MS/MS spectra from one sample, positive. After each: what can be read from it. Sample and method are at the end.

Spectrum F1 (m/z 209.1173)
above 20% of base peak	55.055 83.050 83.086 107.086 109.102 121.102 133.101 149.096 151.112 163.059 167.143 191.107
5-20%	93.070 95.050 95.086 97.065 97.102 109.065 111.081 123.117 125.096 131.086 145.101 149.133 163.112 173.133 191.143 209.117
The ion is C12H17O3+. Observed at 9.6 min.
Peaks: 55.055 C4H7+ | 83.050 C5H7O+ | 83.086 C6H11+ | 93.070 C7H9+ | 95.050 C6H7O+ | 95.086 C7H11+ | 97.065 C6H9O+ | 97.102 C7H13+ | 107.086 C8H11+ | 109.065 C7H9O+ | 109.102 C8H13+ | 111.081 C7H11O+ (loss of C5H6O2) | 121.102 C9H13+ (loss of C3H4O3) | 123.117 C9H15+ (loss of C3H2O3) | 125.096 C8H13O+ (loss of C4H4O2) | 131.086 C10H11+ (loss of C2H6O3) | 133.101 C10H13+ (loss of C2H4O3) | 145.101 C11H13+ (loss of CH2O2 + H2O) | 149.096 C10H13O+ (loss of C2H4O2) | 151.112 C10H15O+ (loss of C2H2O2) | 163.112 C11H15O+ (loss of CH2O2) | 191.107 C12H15O2+ (loss of H2O) | 209.117 precursor

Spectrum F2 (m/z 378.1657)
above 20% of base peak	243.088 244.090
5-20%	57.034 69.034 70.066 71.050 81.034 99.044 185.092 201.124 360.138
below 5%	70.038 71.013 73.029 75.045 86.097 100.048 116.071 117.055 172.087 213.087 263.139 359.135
Small ions: 99.044 C5H7O2+, 81.034 C5H5O+, 71.050 C4H7O+, 70.066 C4H8N+, 69.034 C4H5O+, 57.034 C3H5O+. Observed at 9.7 min.

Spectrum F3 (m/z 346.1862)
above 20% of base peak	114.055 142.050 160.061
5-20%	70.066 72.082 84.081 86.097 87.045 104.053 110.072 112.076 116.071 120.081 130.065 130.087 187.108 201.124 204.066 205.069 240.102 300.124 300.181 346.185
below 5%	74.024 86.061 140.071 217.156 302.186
Small ions: 142.050 C6H8NO3+, 130.065 C9H8N+, 120.081 C8H10N+, 116.071 C5H10NO2+, 114.055 C5H8NO2+, 87.045 C4H7O2+, 86.097 C5H12N+, 84.081 C5H10N+, 72.082 C4H10N+, 70.066 C4H8N+. Possible markers: 86.097 (leucine or isoleucine immonium), 70.066 (proline immonium). Observed at 9.7 min.

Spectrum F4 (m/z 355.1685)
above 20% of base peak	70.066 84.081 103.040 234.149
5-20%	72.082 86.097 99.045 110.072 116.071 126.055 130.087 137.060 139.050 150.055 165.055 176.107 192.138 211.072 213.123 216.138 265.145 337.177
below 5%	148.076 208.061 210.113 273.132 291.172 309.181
Ranked ion formulas (unconfirmed): C17H27N2O4S+ (score 0.35, explains 92%). Small ions: 139.050 C6H7N2O2+, 116.071 C5H10NO2+, 103.040 C4H7O3+, 99.045 C5H7O2+, 86.097 C5H12N+, 84.081 C5H10N+, 72.082 C4H10N+, 70.066 C4H8N+. Possible markers: 84.081 (lysine or pipecolate immonium), 70.066 (proline immonium). Observed at 9.7 min.

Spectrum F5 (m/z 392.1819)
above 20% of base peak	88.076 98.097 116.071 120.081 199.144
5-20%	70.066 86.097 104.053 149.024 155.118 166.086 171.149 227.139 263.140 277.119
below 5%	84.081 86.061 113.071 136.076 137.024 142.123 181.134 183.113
Ranked ion formulas (unconfirmed): C19H26N3O6+ (score 0.51, explains 97%). Top candidate: [M+H]+ of C19H25N3O6. Under C19H26N3O6+: main product ions: 277.119 C14H17N2O4+, 263.140 C14H19N2O3+, 227.139 C11H19N2O3+, 199.144 C10H19N2O2+, 171.149 C9H19N2O+, 166.086 C9H12NO2+, 155.118 C8H15N2O+, 149.024 C8H5O3+, 120.081 C8H10N+, 116.071 C5H10NO2+, 98.097 C6H12N+, 88.076 C4H10NO+, 86.097 C5H12N+, 70.066 C4H8N+. Observed at 9.7 min.

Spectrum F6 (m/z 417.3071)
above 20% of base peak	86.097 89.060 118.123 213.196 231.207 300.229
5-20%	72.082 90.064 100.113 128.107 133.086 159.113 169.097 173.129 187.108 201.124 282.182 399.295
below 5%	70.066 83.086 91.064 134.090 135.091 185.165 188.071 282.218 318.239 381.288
Ion C20H41N4O5+, likely [M+H]+ of C20H40N4O5; structure open. Class: Polypeptides. Observed at 9.7 min.
Peaks: 72.082 C4H10N+ | 83.086 C6H11+ | 86.097 C5H12N+ | 100.113 C6H14N+ | 118.123 C6H16NO+ | 128.107 C7H14NO+ | 159.113 C7H15N2O2+ | 169.097 C8H13N2O2+ | 173.129 C8H17N2O2+ | 187.108 C8H15N2O3+ | 201.124 C9H17N2O3+ | 213.196 C12H25N2O+ | 231.207 C12H27N2O2+ | 282.218 C15H28N3O2+ | 300.229 C15H30N3O3+ | 318.239 C15H32N3O4+ (loss of C5H9NO)

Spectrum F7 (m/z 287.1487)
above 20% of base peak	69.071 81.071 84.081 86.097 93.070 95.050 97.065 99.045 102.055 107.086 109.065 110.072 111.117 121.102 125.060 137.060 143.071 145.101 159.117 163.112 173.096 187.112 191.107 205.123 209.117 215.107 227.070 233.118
Losses from the precursor: 3 H2O to 233.118, C6H8O6 to 111.117, C6H12O6 to 107.086. Small ions: 121.102 C9H13+, 111.117 C8H15+, 107.086 C8H11+, 102.055 C4H8NO2+, 99.045 C5H7O2+, 97.065 C6H9O+, 95.050 C6H7O+, 93.070 C7H9+, 86.097 C5H12N+, 84.081 C5H10N+, 81.071 C6H9+, 69.071 C5H9+. Possible markers: 86.097 (leucine or isoleucine immonium), 84.081 (lysine or pipecolate immonium). Observed at 9.7 min.

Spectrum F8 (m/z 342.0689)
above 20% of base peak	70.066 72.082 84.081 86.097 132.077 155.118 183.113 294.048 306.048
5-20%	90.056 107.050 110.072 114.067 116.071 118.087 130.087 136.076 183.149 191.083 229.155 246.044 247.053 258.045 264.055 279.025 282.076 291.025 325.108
Losses from the precursor: 2 H2O to 306.048. Small ions: 118.087 C5H12NO2+, 116.071 C5H10NO2+, 107.050 C7H7O+, 90.056 C3H8NO2+, 86.097 C5H12N+, 84.081 C5H10N+, 72.082 C4H10N+, 70.066 C4H8N+. Possible markers: 86.097 (leucine or isoleucine immonium), 84.081 (lysine or pipecolate immonium), 70.066 (proline immonium). Observed at 9.7 min.

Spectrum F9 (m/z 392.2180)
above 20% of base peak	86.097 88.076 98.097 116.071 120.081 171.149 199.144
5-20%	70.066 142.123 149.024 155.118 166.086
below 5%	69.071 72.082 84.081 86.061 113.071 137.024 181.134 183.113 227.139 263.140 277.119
Tentative composition C20H30N3O5+. Observed at 9.7 min.
Peaks: 70.066 C4H8N+ | 86.061 C4H8NO+ | 86.097 C5H12N+ | 88.076 C4H10NO+ | 98.097 C6H12N+ | 116.071 C5H10NO2+ | 120.081 C8H10N+ | 137.024 C7H5O3+ | 142.123 C8H16NO+ | 149.024 C8H5O3+ | 155.118 C8H15N2O+ | 166.086 C9H12NO2+ | 171.149 C9H19N2O+ | 181.134 C10H17N2O+ | 199.144 C10H19N2O2+ | 227.139 C11H19N2O3+ | 263.140 C14H19N2O3+

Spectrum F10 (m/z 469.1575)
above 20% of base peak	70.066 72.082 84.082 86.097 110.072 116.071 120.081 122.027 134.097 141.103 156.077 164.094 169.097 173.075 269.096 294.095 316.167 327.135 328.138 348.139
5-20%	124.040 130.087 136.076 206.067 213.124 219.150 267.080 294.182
Ion C20H29N4O5S2+, likely [M+H]+ of C20H28N4O5S2; structure open. Observed at 9.7 min.
Peaks: 70.066 C4H8N+ | 72.082 C4H10N+ | 84.082 C5H10N+ | 86.097 C5H12N+ | 110.072 C5H8N3+ | 116.071 C5H10NO2+ | 120.081 C8H10N+ | 122.027 C3H8NO2S+ | 124.040 C6H6NO2+ | 130.087 C6H12NO2+ | 134.097 C9H12N+ | 136.076 C8H10NO+ | 141.103 C7H13N2O+ | 156.077 C6H10N3O2+ | 169.097 C8H13N2O2+ | 173.075 C7H13N2OS+ | 206.067 C8H16NOS2+ | 213.124 C10H17N2O3+ | 219.150 C13H19N2O+ | 267.080 C12H15N2O3S+ | 269.096 C12H17N2O3S+ | 294.182 C15H24N3O3+ | 316.167 C17H22N3O3+ | 327.135 C18H19N2O4+ | 348.139 C17H22N3O3S+
Candidates for C20H28N4O5S2 [M+H]+, with the chance of each: CC(C)C1NC(=O)C(N)CSSCC(C(=O)O)NC(=O)C(Cc2ccccc2)NC1=O (in silico) (0.13) | something else (0.87)

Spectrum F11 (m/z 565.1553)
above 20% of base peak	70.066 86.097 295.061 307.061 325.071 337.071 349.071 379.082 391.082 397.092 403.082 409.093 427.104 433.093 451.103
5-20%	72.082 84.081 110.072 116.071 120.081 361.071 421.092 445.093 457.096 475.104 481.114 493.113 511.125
Losses from the precursor: 3 H2O to 511.125. Small ions: 120.081 C8H10N+, 116.071 C5H10NO2+, 86.097 C5H12N+, 84.081 C5H10N+, 72.082 C4H10N+, 70.066 C4H8N+. Possible markers: 86.097 (leucine or isoleucine immonium), 70.066 (proline immonium). Observed at 9.7 min.

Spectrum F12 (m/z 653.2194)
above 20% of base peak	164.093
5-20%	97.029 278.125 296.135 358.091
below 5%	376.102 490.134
Tentatively CN(C)c1ncnc2c1ncn2C1OC(COP(=O)(O)OCC2OC(n3cnc4c(N(C)C)ncnc43)C(O)C2O)C(O)C1O or a related isomer (C24H33N10O10P, [M+H]+). Class: Purine nucleotides. Observed at 9.7 min.
Peaks: 97.029 C5H5O2+
Candidates for C24H33N10O10P [M+H]+, with the chance of each: CN(C)c1ncnc2c1ncn2C1OC(COP(=O)(O)OCC2OC(n3cnc4c(N(C)C)ncnc43)C(O)C2O)C(O)C1O (0.35) | CN(C)c1ncnc2c1ncn2C1OC(COP(=O)(O)OC2C(CO)OC(n3cnc4c(N(C)C)ncnc43)C2O)C(O)C1O (in silico) (0.05) | CN(C)c1ncnc2c1ncn2C1OC(COP(=O)(O)OC2C(O)C(CO)OC2n2cnc3c(N(C)C)ncnc32)C(O)C1O (in silico) (0.05) | something else (0.55)

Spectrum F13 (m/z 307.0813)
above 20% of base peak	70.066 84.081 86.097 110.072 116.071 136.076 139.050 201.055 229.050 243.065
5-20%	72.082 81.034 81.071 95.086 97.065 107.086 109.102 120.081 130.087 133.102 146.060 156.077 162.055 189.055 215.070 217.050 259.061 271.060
Losses from the precursor: 2 H2O to 271.060, CH2O2 + H2O to 243.065. Small ions: 156.077 C6H10N3O2+, 139.050 C6H7N2O2+, 133.102 C10H13+, 130.087 C6H12NO2+, 120.081 C8H10N+, 116.071 C5H10NO2+, 109.102 C8H13+, 107.086 C8H11+, 97.065 C6H9O+, 95.086 C7H11+, 86.097 C5H12N+, 84.081 C5H10N+, 81.071 C6H9+, 81.034 C5H5O+, 72.082 C4H10N+, 70.066 C4H8N+. Possible markers: 86.097 (leucine or isoleucine immonium), 84.081 (lysine or pipecolate immonium), 70.066 (proline immonium). Observed at 9.7 min.

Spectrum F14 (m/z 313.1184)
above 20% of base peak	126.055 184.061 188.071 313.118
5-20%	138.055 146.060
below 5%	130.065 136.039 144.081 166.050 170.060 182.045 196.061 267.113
[M+H]+ of C17H16N2O4; best candidate, uncertain: Calipyridone C, Cc1cc(O)cc(=O)n1C(Cc1c[nH]c2ccccc12)C(=O)O. Observed at 9.7 min.
Peaks: 126.055 C6H8NO2+ | 130.065 C9H8N+ | 136.039 C7H6NO2+ | 138.055 C7H8NO2+ | 146.060 C9H8NO+ | 170.060 C11H8NO+ | 184.061 C8H10NO4+ | 188.071 C11H10NO2+ | 313.118 precursor
Candidates for C17H16N2O4 [M+H]+, with the chance of each: Calipyridone C, Cc1cc(O)cc(=O)n1C(Cc1c[nH]c2ccccc12)C(=O)O (0.52) | something else (0.48)

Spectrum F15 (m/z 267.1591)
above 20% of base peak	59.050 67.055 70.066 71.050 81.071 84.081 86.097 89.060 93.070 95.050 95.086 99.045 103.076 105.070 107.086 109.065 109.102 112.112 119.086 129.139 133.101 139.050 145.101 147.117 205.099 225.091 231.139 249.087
Losses from the precursor: 2 H2O to 231.139. Small ions: 147.117 C11H15+, 145.101 C11H13+, 133.101 C10H13+, 129.139 C7H17N2+, 119.086 C9H11+, 112.112 C7H14N+, 109.102 C8H13+, 109.065 C7H9O+, 107.086 C8H11+, 105.070 C8H9+, 103.076 C5H11O2+, 99.045 C5H7O2+, 95.086 C7H11+, 95.050 C6H7O+, 93.070 C7H9+, 89.060 C4H9O2+, 86.097 C5H12N+, 84.081 C5H10N+, 81.071 C6H9+, 71.050 C4H7O+, 70.066 C4H8N+, 67.055 C5H7+, 59.050 C3H7O+. Possible markers: 89.060 (polyethylene glycol unit), 86.097 (leucine or isoleucine immonium), 84.081 (lysine or pipecolate immonium). Observed at 9.7 min.

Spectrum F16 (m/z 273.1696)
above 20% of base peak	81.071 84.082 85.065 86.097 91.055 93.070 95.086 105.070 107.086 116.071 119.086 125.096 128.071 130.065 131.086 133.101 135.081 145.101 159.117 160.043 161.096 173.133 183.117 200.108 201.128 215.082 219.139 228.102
Losses from the precursor: 3 H2O to 219.139. Small ions: 130.065 C9H8N+, 107.086 C8H11+, 105.070 C8H9+, 95.086 C7H11+, 93.070 C7H9+, 91.055 C7H7+, 86.097 C5H12N+, 85.065 C5H9O+, 84.082 C5H10N+, 81.071 C6H9+. Possible markers: 130.065 (indole methylene), 91.055 (benzyl or tropylium), 86.097 (leucine or isoleucine immonium). Observed at 9.7 min.

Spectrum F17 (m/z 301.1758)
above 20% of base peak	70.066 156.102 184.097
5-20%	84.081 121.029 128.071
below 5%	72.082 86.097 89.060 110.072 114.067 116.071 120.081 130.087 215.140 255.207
Ion C14H25N2O5+, likely [M+H]+ of C14H24N2O5; structure open. Class: Carboxylic acids and derivatives. Observed at 9.7 min.
Peaks: 70.066 C4H8N+ | 84.081 C5H10N+ | 121.029 C7H5O2+ | 128.071 C6H10NO2+ | 156.102 C8H14NO2+ | 184.097 C9H14NO3+ | 215.140 C10H19N2O3+ (loss of C4H6O2)

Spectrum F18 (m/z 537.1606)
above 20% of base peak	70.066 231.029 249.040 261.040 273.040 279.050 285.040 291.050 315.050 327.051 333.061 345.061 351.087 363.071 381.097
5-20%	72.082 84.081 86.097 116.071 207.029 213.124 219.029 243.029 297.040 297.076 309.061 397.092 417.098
Small ions: 116.071 C5H10NO2+, 86.097 C5H12N+, 84.081 C5H10N+, 72.082 C4H10N+, 70.066 C4H8N+. Possible markers: 86.097 (leucine or isoleucine immonium), 70.066 (proline immonium). Observed at 9.7 min.

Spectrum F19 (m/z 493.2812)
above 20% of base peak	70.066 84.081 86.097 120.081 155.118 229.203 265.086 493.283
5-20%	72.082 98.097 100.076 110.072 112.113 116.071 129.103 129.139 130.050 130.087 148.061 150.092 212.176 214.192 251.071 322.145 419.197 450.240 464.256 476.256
Tentative composition C28H37N4O4+. Observed at 9.7 min.
Peaks: 70.066 C4H8N+ | 72.082 C4H10N+ | 84.081 C5H10N+ | 86.097 C5H12N+ | 98.097 C6H12N+ | 100.076 C5H10NO+ | 110.072 C5H8N3+ | 112.113 C7H14N+ | 116.071 C5H10NO2+ | 120.081 C8H10N+ | 129.103 C6H13N2O+ | 129.139 C7H17N2+ | 130.050 C5H8NO3+ | 130.087 C6H12NO2+ | 148.061 C5H10NO4+ | 150.092 C9H12NO+ | 155.118 C8H15N2O+ | 212.176 C11H22N3O+ | 214.192 C11H24N3O+ | 229.203 C11H25N4O+ | 251.071 C16H11O3+ | 265.086 C17H13O3+ | 322.145 C20H20NO3+ | 419.197 C25H27N2O4+ (loss of C3H10N2) | 450.240 C26H32N3O4+ (loss of C2H5N) | 464.256 C27H34N3O4+ (loss of CH3N) | 476.256 C28H34N3O4+ (loss of NH3) | 493.283 precursor
Candidates for C28H36N4O4 [M+H]+, with the chance of each: O=C1C2c3cc(ccc3OC2c2ccc(O)cc2)C2CC(O)=NCCCN1CCCCNCCCN2 (0.21) | something else (0.79)

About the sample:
Source given for the study: C57BL/6
Instrument: Q-Exactive
Preparation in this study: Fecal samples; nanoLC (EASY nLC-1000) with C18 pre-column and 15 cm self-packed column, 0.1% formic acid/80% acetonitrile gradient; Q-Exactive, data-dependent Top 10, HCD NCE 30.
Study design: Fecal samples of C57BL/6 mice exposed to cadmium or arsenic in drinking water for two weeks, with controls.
Method: nanoLC Q-Exactive positive DDA
Data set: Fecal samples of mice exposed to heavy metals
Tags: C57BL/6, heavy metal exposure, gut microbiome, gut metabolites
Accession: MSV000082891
